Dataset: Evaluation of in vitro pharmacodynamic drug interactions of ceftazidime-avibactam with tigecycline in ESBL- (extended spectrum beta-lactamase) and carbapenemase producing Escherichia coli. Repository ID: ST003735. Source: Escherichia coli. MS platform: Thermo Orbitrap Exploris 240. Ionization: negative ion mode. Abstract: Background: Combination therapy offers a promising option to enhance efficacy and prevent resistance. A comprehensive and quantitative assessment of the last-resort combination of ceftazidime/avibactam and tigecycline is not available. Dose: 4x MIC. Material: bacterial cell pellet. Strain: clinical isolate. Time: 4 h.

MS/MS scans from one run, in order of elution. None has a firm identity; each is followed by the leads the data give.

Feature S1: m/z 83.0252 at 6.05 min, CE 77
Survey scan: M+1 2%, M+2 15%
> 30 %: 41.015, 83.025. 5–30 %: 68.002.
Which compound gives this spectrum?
Likely formula C3H4N2O ([M-H]-, ion C3H3N2O-). Confidence 0.99.
Structure candidates for C3H4N2O [M-H]-, most likely first: N-cyanoacetamide, CC(=O)NC#N: 0.39; something else: 0.61
Peaks: 83.025 = precursor; 68.002 = C2N2O-•

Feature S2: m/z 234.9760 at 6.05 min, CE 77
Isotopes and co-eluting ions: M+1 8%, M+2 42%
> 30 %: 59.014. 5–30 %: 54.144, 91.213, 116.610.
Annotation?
Reads as inorganic or metal-containing ion. This scan alone may not settle the call. Confidence 0.78.

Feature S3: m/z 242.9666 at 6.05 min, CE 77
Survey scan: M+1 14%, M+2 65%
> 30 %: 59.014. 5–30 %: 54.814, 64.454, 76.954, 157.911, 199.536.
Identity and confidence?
Best ion formula, uncertain: C9H8BrO3-. Confidence 0.62.
Structure candidates for C9H9BrO3 [M-H]-, most likely first: (3-bromo-4-hydroxyphenyl)methyl acetate, CC(=O)OCc1ccc(O)c(Br)c1: 0.19; something else: 0.81
Peaks: 59.014 = C2H3O2- loss of C7H5BrO

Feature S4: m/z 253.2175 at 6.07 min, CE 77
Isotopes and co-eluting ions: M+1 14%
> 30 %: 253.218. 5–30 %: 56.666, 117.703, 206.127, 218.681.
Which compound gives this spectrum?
Composition C16H29O2-; not identified further. This scan alone may not settle the call.

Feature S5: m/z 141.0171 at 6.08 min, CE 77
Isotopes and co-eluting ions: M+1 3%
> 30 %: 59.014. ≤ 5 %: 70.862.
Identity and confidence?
Best ion formula, uncertain: C4H6NaO4-. Another ion of the same compound would help confirm this. Confidence 0.88.
Peaks: 59.014 = C2H3O2- loss of C2H3NaO2

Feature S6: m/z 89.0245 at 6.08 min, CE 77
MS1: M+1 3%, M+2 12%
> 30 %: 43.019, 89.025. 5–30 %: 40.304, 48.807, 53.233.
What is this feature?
Composition C3H5O3-; not identified further. This scan alone may not settle the call. Confidence 0.98.
Peaks: 89.025 = precursor; 43.019 = C2H3O- loss of CH2O2

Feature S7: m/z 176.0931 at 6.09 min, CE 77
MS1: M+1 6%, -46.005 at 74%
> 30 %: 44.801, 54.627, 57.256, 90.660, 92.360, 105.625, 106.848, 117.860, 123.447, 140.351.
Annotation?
Composition C7H14NO4-; not identified further. This scan alone may not settle the call. Some main peaks are unassigned, so the spectrum may be mixed.

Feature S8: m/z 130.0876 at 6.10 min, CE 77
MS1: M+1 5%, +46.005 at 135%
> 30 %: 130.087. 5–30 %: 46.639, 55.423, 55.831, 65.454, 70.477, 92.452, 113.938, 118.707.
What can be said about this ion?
Composition C6H12NO2-; not identified further. This scan alone may not settle the call.

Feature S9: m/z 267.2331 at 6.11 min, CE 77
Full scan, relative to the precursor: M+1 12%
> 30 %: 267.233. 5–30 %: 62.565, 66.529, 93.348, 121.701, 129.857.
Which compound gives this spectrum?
Best ion formula, uncertain: C17H31O2-. This scan alone may not settle the call.

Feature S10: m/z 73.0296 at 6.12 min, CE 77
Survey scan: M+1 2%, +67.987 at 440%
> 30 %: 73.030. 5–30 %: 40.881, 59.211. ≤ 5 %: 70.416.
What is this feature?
Best ion formula, uncertain: C3H5O2-. This scan alone may not settle the call.

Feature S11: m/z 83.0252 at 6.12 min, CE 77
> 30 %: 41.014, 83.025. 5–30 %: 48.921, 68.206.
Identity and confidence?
[M-H]- of C3H4N2O; best candidate, uncertain: N-cyanoacetamide, CC(=O)NC#N. This scan alone may not settle the call. Confidence 0.52.
Structure candidates for C3H4N2O [M-H]-, most likely first: N-cyanoacetamide, CC(=O)NC#N: 0.52; something else: 0.48

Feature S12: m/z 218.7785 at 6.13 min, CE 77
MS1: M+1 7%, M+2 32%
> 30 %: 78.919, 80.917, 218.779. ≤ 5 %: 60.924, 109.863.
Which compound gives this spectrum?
Reads as inorganic or metal-containing ion. Confidence 0.65.

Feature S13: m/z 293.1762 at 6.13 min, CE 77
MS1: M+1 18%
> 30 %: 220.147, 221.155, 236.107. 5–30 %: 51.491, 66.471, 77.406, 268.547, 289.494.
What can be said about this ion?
Likely formula C17H26O4 ([M-H]-, ion C17H25O4-). Confidence 0.98.
Structure candidates for C17H26O4 [M-H]-, most likely first: CC(C)(C)C1=CC(O)(CCC(=O)O)C=C(C(C)(C)C)C1=O: 0.36; CCOC(=O)C1=CC(O)(C(C)(C)C)C(=O)C(C(C)(C)C)=C1: 0.04; (3,5-ditert-butyl-4-hydroxyphenyl) 3-hydroxypropanoate, CC(C)(C)c1cc(OC(=O)CCO)cc(C(C)(C)C)c1O: 0.04; something else: 0.56
Peaks: 236.107 = C13H16O4-•; 221.155 = C14H21O2- loss of C3H4O2; 220.147 = C14H20O2-•

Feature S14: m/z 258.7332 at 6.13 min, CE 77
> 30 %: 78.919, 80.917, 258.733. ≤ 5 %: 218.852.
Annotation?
Reads as inorganic or metal-containing ion. This scan alone may not settle the call. Confidence 0.78.

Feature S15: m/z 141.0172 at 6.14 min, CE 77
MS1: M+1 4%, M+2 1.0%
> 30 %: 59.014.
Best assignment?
Best ion formula, uncertain: C4H6NaO4-. Another ion of the same compound would help confirm this. Confidence 0.86.
Peaks: 59.014 = C2H3O2- loss of C2H3NaO2
